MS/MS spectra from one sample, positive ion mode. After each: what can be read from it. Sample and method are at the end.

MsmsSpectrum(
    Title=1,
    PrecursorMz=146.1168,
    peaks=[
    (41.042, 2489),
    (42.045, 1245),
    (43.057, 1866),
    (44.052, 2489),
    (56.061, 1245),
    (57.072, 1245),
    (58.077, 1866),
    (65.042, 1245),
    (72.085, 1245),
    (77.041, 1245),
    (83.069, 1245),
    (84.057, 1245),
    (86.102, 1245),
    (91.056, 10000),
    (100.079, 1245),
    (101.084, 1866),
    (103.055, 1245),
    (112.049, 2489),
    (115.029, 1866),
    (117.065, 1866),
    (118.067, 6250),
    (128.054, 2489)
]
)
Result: Ion formula C7H16NO2+; adduct and structure open. Some main peaks are unassigned, so the spectrum may be mixed. Elutes at 0.8 min.

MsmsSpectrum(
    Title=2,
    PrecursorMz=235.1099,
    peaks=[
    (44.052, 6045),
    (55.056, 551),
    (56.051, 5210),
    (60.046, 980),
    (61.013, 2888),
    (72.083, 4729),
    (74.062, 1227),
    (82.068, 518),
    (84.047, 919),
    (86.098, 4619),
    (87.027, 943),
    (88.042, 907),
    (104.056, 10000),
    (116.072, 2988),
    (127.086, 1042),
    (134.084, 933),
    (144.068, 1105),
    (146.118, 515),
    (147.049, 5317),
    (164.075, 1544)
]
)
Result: Likely formula C9H18N2O3S ([M+H]+, ion C9H19N2O3S+). Likely class: Carboxylic acids and derivatives. (p = 0.93). Elutes at 0.8 min.
Fragment ions: 164.075 C6H14NO2S+ loss of C3H5NO | 147.049 C6H11O2S+ loss of C3H8N2O | 146.118 C7H16NO2+ loss of C2H3NOS | 134.084 C5H12NO3+ | 127.086 C6H11N2O+ | 116.072 C5H10NO2+ | 87.027 C4H7S+ | 86.098 C5H12N+ | 72.083 C4H10N+ | 56.051 C3H6N+

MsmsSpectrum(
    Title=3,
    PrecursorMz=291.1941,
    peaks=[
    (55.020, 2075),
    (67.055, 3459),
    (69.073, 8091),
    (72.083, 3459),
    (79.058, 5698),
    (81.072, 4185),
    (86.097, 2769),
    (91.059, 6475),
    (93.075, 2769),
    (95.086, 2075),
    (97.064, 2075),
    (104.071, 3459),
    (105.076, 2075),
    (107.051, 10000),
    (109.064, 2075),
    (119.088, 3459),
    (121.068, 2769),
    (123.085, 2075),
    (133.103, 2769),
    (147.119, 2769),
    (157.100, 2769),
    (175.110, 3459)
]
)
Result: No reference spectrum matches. No confident formula. By mass alone: 133.103 C10H13+, 104.071 C4H10NO2+, 95.086 C7H11+, 86.097 C5H12N+, 81.072 C6H9+, 72.083 C4H10N+, 67.055 C5H7+. Commonly read as 86.097 (leucine or isoleucine immonium), though other structures fit. Elutes at 0.8 min.

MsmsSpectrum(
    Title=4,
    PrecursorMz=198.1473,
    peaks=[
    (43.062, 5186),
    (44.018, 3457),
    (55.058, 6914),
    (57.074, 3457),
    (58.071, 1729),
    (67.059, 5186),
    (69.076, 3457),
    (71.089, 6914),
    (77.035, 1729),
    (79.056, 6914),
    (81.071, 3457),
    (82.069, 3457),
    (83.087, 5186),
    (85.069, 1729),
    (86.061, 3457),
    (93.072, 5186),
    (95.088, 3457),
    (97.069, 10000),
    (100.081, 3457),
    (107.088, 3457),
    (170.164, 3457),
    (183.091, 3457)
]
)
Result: Ion formula probably C11H20NO2+. Some main peaks are unassigned, so the spectrum may be mixed. Elutes at 0.8 min.

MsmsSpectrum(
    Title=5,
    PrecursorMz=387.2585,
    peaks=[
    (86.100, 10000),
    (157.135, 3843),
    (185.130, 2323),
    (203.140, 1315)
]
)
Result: Likely formula C18H34N4O5 ([M+H]+, ion C18H35N4O5+). Some main peaks are unassigned, so the spectrum may be mixed. Elutes at 0.8 min.

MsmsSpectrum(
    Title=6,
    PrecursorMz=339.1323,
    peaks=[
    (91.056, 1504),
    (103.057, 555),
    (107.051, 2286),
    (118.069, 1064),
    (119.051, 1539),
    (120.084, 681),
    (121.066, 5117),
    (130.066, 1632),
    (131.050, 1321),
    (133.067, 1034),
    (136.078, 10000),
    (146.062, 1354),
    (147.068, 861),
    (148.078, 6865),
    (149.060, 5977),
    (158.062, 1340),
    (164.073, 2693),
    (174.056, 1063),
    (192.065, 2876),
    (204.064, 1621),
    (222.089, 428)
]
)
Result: [M+H]+ of C19H18N2O4; a weak lead is O=C1NC(CO)C(c2ccc(O)cc2)OC1c1c[nH]c2ccccc12 or something close to it. (p = 0.50). Elutes at 0.8 min.
Fragment ions: 174.056 C10H8NO2+ | 164.073 C9H10NO2+ | 158.062 C10H8NO+ | 149.060 C9H9O2+ | 148.078 C9H10NO+ | 147.068 C6H11O4+ | 146.062 C9H8NO+ | 136.078 C8H10NO+ | 133.067 C9H9O+ | 131.050 C9H7O+ | 130.066 C9H8N+ | 121.066 C8H9O+ | 119.051 C8H7O+ | 107.051 C7H7O+ | 91.056 C7H7+
Chance of each structure for C19H18N2O4 [M+H]+: O=C1NC(CO)C(c2ccc(O)cc2)OC1c1c[nH]c2ccccc12 0.35 | something else 0.65

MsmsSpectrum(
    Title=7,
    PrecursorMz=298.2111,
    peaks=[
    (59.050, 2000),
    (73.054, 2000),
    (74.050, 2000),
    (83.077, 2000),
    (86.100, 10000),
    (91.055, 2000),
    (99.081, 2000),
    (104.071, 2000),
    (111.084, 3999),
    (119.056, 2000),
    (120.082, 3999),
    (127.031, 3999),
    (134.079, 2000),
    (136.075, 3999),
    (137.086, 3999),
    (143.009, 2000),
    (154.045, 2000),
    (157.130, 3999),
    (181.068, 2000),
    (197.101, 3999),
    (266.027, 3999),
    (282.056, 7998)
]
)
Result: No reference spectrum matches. No confident formula. By mass alone: 120.082 C8H10N+, 104.071 C4H10NO2+, 59.050 C3H7O+. Commonly read as 120.082 (phenylalanine immonium), though other structures fit. Elutes at 0.8 min.

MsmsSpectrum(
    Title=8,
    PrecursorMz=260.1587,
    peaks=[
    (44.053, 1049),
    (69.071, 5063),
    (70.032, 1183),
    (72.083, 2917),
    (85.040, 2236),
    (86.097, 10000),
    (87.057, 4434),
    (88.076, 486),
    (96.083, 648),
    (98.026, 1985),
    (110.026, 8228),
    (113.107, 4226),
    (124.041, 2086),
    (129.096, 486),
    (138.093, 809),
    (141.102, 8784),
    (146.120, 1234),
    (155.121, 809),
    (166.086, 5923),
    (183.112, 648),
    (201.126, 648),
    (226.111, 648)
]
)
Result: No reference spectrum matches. No confident formula. By mass alone: 146.120 C7H16NO2+, 113.107 C6H13N2+, 86.097 C5H12N+, 85.040 C3H5N2O+, 72.083 C4H10N+. Commonly read as 86.097 (leucine or isoleucine immonium), though other structures fit. Elutes at 0.8 min.

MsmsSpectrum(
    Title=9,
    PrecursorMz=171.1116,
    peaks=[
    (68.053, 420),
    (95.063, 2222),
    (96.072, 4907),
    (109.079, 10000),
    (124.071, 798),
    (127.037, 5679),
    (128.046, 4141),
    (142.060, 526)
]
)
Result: Likely formula C8H14N2O2 ([M+H]+, ion C8H15N2O2+). Some main peaks are unassigned, so the spectrum may be mixed. Elutes at 0.8 min.

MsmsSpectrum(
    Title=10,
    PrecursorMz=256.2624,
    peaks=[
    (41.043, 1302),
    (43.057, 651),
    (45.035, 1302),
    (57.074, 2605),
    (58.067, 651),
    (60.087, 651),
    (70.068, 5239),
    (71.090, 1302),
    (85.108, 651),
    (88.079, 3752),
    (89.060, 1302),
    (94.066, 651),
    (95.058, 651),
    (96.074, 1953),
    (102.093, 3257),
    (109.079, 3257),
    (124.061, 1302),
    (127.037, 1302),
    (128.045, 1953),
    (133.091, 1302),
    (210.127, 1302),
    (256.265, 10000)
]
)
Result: Ion formula probably C16H34NO+. Some main peaks are unassigned, so the spectrum may be mixed. Elutes at 0.8 min.

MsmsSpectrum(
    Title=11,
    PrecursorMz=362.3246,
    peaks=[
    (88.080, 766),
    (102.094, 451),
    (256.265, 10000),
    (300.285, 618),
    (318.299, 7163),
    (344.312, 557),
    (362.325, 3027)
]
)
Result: Likely formula C20H43NO4 ([M+H]+, ion C20H44NO4+). This scan alone may not settle the call. (p = 0.91). Elutes at 0.8 min.
Fragment ions: 256.265 C16H34NO+
Chance of each structure for C20H43NO4 [M+H]+: CCCCCCCCCCCCN(CCO)CCOCCOCCO (in silico) 0.14 | CCCCCCCCCCCCN(CCOCCO)CCOCCO 0.05 | something else 0.81

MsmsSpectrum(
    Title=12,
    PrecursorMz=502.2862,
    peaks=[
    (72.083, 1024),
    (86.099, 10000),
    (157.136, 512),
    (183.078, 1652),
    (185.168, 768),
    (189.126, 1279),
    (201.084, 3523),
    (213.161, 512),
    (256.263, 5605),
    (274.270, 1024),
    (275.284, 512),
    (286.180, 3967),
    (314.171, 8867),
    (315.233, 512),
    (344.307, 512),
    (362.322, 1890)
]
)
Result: Ion formula probably C22H40N5O8+. This spectrum alone may not be enough to confirm it. (p = 0.70). Elutes at 0.8 min.
Fragment ions: 286.180 C13H24N3O4+ | 275.284 C14H35N4O+ | 213.161 C11H21N2O2+ | 189.126 C8H17N2O3+ | 185.168 C10H21N2O+ | 183.078 C8H11N2O3+ | 157.136 C8H17N2O+ | 86.099 C5H12N+ | 72.083 C4H10N+

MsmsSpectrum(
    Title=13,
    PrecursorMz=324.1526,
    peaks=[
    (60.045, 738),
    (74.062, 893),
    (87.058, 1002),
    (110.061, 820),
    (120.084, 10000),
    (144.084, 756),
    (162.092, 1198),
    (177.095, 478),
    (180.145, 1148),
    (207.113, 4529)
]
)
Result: Ion formula C15H22N3O5+; adduct and structure open. This scan alone may not settle the call. Some main peaks are unassigned, so the spectrum may be mixed. Elutes at 0.9 min.

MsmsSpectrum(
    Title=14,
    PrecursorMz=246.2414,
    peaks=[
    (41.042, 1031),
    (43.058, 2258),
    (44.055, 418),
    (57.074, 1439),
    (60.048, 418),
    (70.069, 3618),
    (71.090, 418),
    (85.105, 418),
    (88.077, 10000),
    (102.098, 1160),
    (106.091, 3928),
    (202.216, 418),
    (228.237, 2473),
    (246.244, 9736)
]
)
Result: Ion formula probably C14H32NO2+. This spectrum alone may not be enough to confirm it. Elutes at 0.9 min.

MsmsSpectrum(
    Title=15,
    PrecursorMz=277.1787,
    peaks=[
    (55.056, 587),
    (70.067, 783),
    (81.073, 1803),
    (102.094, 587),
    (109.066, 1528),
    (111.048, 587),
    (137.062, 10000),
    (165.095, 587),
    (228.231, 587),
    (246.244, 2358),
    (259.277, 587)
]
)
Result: Ion formula probably C17H25O3+. (p = 0.60). Elutes at 0.9 min.
Fragment ions: 137.062 C8H9O2+ | 109.066 C7H9O+

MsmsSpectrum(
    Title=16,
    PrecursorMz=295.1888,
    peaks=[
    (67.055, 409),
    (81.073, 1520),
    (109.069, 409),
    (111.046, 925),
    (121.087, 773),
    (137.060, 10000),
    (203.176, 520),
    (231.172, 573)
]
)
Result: Ion formula probably C17H27O4+. This spectrum alone may not be enough to confirm it. (p = 0.59). Elutes at 0.9 min.
Fragment ions: 137.060 C8H9O2+ | 121.087 C5H13O3+ | 111.046 C6H7O2+ | 67.055 C5H7+

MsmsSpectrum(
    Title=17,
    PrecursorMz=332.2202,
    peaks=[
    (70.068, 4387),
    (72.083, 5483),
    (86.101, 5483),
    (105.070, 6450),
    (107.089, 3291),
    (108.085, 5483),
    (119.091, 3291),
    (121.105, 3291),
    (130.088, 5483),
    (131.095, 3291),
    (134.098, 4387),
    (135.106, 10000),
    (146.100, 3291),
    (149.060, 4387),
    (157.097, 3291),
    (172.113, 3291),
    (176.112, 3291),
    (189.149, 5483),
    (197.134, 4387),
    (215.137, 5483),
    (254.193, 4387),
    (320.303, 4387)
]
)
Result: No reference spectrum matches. Candidate ion formulas, none certain: C20H30NO3+ (57% of fragment height). Top candidate: [M+H]+ of C20H29NO3. Assuming C20H30NO3+: fragment formulas: 254.193 C18H24N+, 197.134 C15H17+, 189.149 C10H21O3+, 172.113 C12H14N+, 149.060 C9H9O2+, 134.098 C9H12N+, 130.088 C6H12NO2+, 105.070 C8H9+, 72.083 C4H10N+. Elutes at 0.9 min.

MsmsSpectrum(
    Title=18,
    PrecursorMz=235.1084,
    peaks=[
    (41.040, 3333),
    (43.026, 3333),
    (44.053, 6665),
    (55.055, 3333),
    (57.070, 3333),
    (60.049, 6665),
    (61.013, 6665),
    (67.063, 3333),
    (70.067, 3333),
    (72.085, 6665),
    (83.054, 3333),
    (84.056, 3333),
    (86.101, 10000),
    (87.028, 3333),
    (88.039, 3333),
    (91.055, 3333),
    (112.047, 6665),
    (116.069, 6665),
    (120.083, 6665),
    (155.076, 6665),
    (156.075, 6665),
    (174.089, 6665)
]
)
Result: Ion formula C9H19N2O3S+; adduct and structure open. This scan alone may not settle the call. Some main peaks are unassigned, so the spectrum may be mixed. Elutes at 0.9 min.

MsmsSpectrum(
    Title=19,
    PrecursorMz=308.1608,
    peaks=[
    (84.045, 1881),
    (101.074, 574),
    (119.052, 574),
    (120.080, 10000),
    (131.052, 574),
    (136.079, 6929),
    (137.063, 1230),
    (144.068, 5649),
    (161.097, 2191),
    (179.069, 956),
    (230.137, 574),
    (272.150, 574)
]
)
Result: Likely formula C15H21N3O4 ([M+H]+, ion C15H22N3O4+). This scan alone may not settle the call. (p = 0.81). Elutes at 0.9 min.
Fragment ions: 161.097 C11H13O+ | 131.052 C9H7O+ | 120.080 C8H10N+ | 84.045 C4H6NO+
Chance of each structure for C15H21N3O4 [M+H]+: COC(=O)C(CCC(N)=O)NC(=O)C(N)Cc1ccccc1 (in silico) 0.11 | something else 0.89

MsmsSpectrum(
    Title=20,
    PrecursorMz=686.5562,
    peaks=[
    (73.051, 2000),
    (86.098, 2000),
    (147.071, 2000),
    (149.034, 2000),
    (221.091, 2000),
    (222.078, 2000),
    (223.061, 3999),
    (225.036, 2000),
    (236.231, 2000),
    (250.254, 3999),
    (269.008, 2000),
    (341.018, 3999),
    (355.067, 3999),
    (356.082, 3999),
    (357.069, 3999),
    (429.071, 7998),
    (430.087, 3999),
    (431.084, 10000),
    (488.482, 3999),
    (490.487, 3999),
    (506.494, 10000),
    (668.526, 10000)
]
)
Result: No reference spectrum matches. No confident formula. Losses from the precursor: C6H12O6 to 506.494. By mass alone: 86.098 C5H12N+. Commonly read as 86.098 (leucine or isoleucine immonium), though other structures fit. The spectrum may be mixed. Elutes at 0.9 min.

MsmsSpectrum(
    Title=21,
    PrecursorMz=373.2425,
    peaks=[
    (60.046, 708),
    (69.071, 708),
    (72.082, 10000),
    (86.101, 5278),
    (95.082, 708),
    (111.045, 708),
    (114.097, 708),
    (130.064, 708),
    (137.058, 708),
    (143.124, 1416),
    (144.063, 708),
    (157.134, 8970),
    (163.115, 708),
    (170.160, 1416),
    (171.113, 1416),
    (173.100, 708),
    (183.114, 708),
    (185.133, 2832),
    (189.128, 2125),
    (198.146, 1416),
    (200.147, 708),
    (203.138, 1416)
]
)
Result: Ion formula probably C17H33N4O5+. This spectrum alone may not be enough to confirm it. (p = 0.64). Elutes at 0.9 min.
Fragment ions: 200.147 C14H18N+ | 189.128 C13H17O+ | 185.133 C14H17+ | 183.114 C9H15N2O2+ | 171.113 C8H15N2O2+ | 157.134 C8H17N2O+ | 137.058 C3H9N2O4+ | 111.045 C6H7O2+ | 72.082 C4H10N+ | 69.071 C5H9+

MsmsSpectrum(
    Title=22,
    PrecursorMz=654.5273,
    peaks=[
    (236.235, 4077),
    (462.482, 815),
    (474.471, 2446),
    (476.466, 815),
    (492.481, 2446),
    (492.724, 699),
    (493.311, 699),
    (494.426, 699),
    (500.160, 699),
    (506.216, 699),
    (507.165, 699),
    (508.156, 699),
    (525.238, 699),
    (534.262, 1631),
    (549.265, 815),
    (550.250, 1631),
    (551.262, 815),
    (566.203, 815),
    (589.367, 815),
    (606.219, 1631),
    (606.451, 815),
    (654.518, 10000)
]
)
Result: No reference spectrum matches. No confident formula. Losses from the precursor: C6H10O5 to 492.481, C6H12O6 to 474.471. Elutes at 0.9 min.

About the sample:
Species: Haliotis discus hannai
MS platform: ABI Sciex 5600 TripleTOF
Study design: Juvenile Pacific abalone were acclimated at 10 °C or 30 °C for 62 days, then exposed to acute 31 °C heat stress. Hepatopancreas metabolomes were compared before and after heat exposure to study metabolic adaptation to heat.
Treatment: 31 °C acute heat for 3 hours
Acclimation: 30 °C for 62 days
Method: positive ion mode, HILIC
Material: hepatopancreas
This injection: chromatography: HILIC; Acquity UPLC BEH Amide (100 x 2.1mm, 1.7µm)
Dataset: Metabolomics Adaptation of Juvenile Pacific Abalone Haliotis discus hannai to Heat Stress
Repository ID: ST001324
